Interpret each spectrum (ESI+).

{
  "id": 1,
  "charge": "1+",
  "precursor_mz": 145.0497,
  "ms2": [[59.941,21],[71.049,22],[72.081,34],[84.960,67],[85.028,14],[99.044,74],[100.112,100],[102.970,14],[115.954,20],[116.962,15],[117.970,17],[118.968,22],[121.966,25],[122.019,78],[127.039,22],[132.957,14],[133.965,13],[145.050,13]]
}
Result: Composition C6H9O4+; not identified further. Much of the strong signal is not assigned to this ion. Retention time: 17 s.

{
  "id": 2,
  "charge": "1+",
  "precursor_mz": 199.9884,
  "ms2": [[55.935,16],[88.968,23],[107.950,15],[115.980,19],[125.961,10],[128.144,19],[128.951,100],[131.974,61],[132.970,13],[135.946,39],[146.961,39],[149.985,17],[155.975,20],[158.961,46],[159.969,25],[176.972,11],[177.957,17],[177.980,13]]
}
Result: Reads as inorganic or metal-containing ion. Confidence 0.80. Retention time: 18 s.

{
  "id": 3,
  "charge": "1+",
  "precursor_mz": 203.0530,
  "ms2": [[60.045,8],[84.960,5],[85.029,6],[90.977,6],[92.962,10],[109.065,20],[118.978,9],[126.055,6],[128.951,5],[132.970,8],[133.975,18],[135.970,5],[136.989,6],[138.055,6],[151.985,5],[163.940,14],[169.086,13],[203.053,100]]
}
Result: Tentative composition C6H12NaO6+. A better scan would help confirm this. Retention time: 16 s.

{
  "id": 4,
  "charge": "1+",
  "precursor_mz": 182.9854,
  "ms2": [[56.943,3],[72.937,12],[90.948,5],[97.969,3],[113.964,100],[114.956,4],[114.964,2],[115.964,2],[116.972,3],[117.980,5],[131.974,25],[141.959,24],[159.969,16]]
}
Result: Reads as inorganic or metal-containing ion. Confidence 0.80. Retention time: 16 s.

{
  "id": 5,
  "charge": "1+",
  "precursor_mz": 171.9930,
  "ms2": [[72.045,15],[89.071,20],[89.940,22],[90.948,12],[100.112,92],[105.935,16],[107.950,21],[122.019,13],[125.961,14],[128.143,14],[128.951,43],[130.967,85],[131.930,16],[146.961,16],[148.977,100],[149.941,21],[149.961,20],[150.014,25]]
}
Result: Reads as inorganic or metal-containing ion. Confidence 0.80. Retention time: 22 s.

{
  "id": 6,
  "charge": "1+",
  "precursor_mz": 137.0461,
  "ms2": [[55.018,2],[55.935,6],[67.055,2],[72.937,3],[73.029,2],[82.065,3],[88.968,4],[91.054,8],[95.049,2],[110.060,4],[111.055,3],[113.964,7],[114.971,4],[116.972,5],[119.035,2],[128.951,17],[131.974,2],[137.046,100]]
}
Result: C5H5N4O+; most likely C5H4N4O as [M+H]+. No structure assigned. Retention time: 18 s.

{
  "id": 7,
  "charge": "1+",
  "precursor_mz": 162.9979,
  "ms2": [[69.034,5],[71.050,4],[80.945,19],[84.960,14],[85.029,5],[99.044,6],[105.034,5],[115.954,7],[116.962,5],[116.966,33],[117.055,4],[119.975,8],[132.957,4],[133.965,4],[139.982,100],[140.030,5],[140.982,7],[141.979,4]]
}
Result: Reads as inorganic or metal-containing ion. Confidence 0.80. Retention time: 22 s.

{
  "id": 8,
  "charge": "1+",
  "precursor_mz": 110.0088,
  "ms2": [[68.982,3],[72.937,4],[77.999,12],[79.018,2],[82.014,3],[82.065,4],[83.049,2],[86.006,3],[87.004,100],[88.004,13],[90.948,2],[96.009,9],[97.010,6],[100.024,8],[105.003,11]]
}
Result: Reads as magnesium adduct ion (MgC3H4NO2+). Confidence 0.94. Retention time: 18 s.

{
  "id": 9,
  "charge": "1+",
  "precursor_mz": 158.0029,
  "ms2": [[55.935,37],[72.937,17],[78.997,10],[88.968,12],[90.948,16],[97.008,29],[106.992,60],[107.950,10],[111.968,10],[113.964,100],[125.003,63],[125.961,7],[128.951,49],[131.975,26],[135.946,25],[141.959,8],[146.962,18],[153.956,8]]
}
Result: Reads as inorganic or metal-containing ion. Confidence 0.80. Retention time: 17 s.

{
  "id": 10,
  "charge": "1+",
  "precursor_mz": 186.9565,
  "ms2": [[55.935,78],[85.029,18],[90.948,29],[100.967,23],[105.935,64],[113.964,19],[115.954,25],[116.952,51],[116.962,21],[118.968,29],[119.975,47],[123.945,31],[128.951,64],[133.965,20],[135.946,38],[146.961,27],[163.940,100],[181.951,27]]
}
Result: Reads as inorganic or metal-containing ion. Confidence 0.80. Retention time: 20 s.

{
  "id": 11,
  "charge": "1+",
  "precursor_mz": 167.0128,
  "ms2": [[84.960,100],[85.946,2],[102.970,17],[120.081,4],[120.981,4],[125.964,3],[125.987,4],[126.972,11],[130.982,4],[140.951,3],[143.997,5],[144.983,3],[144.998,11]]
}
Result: Reads as inorganic or metal-containing ion. Confidence 0.80. Retention time: 16 s.

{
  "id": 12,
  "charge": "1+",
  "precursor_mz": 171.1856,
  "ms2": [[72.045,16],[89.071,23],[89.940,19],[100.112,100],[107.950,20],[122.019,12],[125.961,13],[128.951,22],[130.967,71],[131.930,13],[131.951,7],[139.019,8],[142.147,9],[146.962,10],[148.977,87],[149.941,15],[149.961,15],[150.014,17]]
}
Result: C10H23N2+; most likely C10H22N2 as [M+H]+. No structure assigned. Much of the strong signal is not assigned to this ion. Retention time: 23 s.

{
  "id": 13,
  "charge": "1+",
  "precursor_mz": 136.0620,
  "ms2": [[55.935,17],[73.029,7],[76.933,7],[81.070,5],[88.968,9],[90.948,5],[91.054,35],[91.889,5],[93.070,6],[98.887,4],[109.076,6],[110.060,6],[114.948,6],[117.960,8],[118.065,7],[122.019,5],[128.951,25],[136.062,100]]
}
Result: Tentative composition C5H6N5+. Retention time: 17 s.

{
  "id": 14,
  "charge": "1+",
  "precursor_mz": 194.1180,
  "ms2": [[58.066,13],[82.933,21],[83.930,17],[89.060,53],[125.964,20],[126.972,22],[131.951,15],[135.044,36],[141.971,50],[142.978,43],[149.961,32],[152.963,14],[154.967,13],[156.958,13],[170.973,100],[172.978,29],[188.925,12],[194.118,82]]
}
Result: Tentative composition C11H16NO2+. A better scan would help confirm this. Much of the strong signal is not assigned to this ion. Retention time: 21 s.

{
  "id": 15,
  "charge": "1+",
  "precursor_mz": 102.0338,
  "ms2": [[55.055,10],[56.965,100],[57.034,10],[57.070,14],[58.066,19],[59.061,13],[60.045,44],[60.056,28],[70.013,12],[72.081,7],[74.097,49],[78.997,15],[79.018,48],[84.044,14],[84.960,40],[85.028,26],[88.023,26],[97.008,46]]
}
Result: Unassigned. Retention time: 19 s.

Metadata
Sample metadata: blank or medium control
